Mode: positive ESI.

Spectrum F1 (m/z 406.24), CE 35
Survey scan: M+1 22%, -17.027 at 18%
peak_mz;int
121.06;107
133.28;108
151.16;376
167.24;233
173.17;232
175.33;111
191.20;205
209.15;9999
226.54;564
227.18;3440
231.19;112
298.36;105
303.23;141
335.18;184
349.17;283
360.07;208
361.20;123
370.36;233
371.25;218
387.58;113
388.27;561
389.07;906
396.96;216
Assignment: Best ion formula, uncertain: C19H36NO8+. This spectrum alone may not be enough to confirm it. Confidence 0.83. Retention 19.7 min.

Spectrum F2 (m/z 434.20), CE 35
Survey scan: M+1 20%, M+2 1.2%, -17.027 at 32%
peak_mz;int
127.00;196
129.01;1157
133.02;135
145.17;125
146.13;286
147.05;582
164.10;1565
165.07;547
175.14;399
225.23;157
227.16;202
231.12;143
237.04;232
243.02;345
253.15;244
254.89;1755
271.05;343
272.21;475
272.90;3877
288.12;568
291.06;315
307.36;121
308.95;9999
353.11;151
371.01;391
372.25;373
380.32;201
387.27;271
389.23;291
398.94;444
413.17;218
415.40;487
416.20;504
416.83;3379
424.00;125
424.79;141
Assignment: Best ion formula, uncertain: C19H32NO10+. This spectrum alone may not be enough to confirm it. Retention 19.5 min.

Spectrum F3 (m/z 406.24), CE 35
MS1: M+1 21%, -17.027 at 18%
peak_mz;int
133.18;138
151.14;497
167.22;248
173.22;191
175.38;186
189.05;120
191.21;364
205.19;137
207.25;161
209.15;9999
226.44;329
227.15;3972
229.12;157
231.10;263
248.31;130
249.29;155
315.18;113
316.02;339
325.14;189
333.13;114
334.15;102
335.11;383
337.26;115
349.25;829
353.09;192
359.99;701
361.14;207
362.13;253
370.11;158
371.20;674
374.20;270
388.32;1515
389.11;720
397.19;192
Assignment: Best ion formula, uncertain: C19H36NO8+. This spectrum alone may not be enough to confirm it. Confidence 0.83. Retention 19.6 min.

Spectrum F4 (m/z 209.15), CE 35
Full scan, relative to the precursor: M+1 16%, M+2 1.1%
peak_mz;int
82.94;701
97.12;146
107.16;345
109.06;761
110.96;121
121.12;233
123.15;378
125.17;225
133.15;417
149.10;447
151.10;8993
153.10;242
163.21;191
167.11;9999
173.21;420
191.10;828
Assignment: Best ion formula, uncertain: C13H21O2+. This spectrum alone may not be enough to confirm it. Retention 19.6 min.

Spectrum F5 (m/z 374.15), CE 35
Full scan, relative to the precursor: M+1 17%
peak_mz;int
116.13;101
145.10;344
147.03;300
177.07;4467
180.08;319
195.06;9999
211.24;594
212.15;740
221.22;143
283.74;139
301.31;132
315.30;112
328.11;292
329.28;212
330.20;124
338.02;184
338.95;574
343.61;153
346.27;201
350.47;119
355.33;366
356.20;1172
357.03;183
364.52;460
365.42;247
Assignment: Best ion formula, uncertain: C16H24NO9+. This spectrum alone may not be enough to confirm it. Retention 19.3 min.

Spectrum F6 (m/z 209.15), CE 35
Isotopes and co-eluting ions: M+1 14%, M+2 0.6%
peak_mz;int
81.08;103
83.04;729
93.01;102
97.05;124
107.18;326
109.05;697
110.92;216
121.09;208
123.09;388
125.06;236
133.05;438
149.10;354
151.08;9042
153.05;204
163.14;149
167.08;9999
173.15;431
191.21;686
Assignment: Best ion formula, uncertain: C13H21O2+. This spectrum alone may not be enough to confirm it. Retention 19.6 min.

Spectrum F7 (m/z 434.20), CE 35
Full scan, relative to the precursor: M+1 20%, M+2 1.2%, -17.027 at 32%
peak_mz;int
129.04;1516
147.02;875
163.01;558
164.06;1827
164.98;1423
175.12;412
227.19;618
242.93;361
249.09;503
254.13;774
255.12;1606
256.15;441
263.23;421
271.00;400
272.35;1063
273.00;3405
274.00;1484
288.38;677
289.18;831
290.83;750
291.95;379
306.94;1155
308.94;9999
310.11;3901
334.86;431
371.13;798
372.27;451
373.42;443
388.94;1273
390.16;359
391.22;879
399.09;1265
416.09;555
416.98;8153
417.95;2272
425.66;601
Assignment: Best ion formula, uncertain: C19H32NO10+. This spectrum alone may not be enough to confirm it. Retention 19.5 min.

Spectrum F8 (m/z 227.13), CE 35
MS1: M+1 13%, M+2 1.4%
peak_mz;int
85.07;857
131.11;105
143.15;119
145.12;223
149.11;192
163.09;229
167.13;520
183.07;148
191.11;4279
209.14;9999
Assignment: Best ion formula, uncertain: C12H19O4+. This spectrum alone may not be enough to confirm it. Retention 19.5 min.

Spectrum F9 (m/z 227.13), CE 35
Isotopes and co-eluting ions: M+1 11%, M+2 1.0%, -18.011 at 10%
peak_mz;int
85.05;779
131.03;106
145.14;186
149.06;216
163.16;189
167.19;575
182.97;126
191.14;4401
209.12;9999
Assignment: Best ion formula, uncertain: C12H19O4+. This spectrum alone may not be enough to confirm it. Retention 19.4 min.

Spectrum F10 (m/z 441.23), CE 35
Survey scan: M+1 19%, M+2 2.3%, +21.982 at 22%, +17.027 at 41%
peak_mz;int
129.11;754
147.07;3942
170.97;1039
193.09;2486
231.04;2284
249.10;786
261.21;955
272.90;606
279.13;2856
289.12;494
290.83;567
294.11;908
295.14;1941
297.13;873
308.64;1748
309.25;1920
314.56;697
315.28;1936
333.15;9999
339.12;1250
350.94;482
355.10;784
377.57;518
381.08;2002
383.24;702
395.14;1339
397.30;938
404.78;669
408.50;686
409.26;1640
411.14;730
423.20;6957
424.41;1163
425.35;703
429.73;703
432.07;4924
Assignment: Best ion formula, uncertain: C20H33N4O7+. This spectrum alone may not be enough to confirm it. Retention 19.5 min.

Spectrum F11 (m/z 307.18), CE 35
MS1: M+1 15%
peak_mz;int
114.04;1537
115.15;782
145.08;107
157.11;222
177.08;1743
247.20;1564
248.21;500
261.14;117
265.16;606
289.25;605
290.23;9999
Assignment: Best ion formula, uncertain: C15H23N4O3+. This spectrum alone may not be enough to confirm it. Retention 19.3 min.

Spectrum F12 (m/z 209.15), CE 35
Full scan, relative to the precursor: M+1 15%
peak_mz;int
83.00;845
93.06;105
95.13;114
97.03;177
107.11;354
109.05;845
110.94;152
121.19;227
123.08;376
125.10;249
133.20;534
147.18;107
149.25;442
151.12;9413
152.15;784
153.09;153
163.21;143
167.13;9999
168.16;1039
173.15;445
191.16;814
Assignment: Best ion formula, uncertain: C13H21O2+. This spectrum alone may not be enough to confirm it. Retention 19.7 min.

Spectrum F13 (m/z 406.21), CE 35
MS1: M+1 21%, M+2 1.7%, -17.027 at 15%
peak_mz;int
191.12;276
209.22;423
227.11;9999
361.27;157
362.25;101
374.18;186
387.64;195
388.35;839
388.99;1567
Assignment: Best ion formula, uncertain: C18H32NO9+. This spectrum alone may not be enough to confirm it. Confidence 0.63. Retention 19.4 min.

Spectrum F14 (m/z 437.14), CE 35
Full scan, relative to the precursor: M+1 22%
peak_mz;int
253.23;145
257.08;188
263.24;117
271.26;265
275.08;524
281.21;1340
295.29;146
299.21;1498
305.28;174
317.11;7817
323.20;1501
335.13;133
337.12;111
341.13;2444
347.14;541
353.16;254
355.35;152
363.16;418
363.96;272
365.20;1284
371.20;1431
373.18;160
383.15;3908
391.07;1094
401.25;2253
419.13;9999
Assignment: Best ion formula, uncertain: C21H25O10+. This spectrum alone may not be enough to confirm it. Retention 19.5 min.

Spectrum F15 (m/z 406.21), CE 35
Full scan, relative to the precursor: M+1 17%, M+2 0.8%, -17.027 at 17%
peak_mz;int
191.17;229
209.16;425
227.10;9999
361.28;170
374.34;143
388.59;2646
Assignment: Best ion formula, uncertain: C18H32NO9+. This spectrum alone may not be enough to confirm it. Confidence 0.61. Retention 19.4 min.

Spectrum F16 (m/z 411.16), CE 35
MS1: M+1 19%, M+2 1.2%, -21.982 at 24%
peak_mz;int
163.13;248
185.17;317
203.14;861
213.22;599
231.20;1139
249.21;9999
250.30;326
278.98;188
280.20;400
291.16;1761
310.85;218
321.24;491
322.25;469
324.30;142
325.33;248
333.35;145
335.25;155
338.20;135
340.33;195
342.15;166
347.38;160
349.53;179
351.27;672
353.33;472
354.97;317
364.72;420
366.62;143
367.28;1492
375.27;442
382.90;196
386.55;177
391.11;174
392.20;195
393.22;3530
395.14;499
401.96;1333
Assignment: Best ion formula, uncertain: C20H27O9+. This spectrum alone may not be enough to confirm it. Retention 19.5 min.

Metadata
Listed for the study as a whole: Medicago truncatula, blank sample
Mass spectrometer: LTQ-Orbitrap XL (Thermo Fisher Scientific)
Sample metadata: treatment: 34S-labeled; organism: Medicago truncatula; tissue: shoot; cultivar: Jemalong A17
Title: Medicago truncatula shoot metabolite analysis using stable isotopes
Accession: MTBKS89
